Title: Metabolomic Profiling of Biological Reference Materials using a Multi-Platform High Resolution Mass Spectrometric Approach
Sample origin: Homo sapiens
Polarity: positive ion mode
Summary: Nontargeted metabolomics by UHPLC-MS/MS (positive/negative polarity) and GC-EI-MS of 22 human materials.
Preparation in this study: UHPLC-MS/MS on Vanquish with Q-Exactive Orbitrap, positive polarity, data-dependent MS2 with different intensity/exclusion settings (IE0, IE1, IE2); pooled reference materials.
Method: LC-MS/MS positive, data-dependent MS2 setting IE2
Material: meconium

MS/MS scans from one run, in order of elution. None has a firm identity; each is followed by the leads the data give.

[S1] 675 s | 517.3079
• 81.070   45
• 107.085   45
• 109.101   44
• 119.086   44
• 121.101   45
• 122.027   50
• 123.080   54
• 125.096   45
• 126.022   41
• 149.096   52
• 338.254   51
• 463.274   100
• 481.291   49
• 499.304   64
Fragments with one fitting formula: 149.096 C10H13O+, 125.096 C8H13O+, 123.080 C8H11O+, 121.101 C9H13+, 119.086 C9H11+, 109.101 C8H13+, 107.085 C8H11+, 81.070 C6H9+. No formula scored well. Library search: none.

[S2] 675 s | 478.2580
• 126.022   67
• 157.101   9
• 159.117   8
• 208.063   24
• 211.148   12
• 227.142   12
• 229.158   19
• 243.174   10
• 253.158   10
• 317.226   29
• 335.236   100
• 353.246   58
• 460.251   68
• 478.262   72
Fragments with one fitting formula: 159.117 C12H15+, 157.101 C12H13+. No formula scored well. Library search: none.

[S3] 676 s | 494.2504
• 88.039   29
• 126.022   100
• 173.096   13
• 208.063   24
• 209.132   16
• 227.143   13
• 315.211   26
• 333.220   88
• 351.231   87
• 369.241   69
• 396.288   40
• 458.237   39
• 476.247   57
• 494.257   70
Fragments with one fitting formula: 88.039 C3H6NO2+. No formula scored well. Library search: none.

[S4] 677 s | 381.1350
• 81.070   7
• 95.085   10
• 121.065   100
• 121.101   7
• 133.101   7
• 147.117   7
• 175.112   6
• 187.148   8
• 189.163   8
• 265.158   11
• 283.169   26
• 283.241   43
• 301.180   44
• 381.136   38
Losses from the precursor: SO3 to 301.180. Fragments with one fitting formula: 147.117 C11H15+, 133.101 C10H13+, 121.101 C9H13+, 121.065 C8H9O+, 95.085 C7H11+, 81.070 C6H9+. No formula scored well. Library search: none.

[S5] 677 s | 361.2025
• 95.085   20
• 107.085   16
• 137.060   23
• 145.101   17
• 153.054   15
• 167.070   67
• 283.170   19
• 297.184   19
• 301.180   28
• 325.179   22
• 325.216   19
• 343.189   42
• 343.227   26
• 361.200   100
Fragments with one fitting formula: 153.054 C8H9O3+, 145.101 C11H13+, 107.085 C8H11+, 95.085 C7H11+. No formula scored well. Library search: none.

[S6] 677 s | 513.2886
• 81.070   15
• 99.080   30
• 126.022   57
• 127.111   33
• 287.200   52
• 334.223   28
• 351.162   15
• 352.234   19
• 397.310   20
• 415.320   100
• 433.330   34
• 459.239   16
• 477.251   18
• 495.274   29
Fragments with one fitting formula: 127.111 C8H15O+, 99.080 C6H11O+, 81.070 C6H9+. Formula candidates: C28H41N4O3S+ (82% of fragment height). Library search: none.

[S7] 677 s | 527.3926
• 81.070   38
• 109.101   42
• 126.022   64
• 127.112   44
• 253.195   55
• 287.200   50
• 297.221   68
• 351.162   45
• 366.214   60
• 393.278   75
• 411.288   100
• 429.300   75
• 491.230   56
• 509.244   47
Fragments with one fitting formula: 127.112 C8H15O+, 109.101 C8H13+, 81.070 C6H9+. No formula scored well. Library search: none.

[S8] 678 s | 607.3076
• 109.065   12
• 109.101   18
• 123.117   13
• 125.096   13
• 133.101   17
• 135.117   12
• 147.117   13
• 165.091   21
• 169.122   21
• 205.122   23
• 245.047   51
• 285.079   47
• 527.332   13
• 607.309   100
Fragments with one fitting formula: 169.122 C10H17O2+, 165.091 C10H13O2+, 147.117 C11H15+, 135.117 C10H15+, 133.101 C10H13+, 125.096 C8H13O+, 123.117 C9H15+, 109.101 C8H13+, 109.065 C7H9O+. No formula scored well. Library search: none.
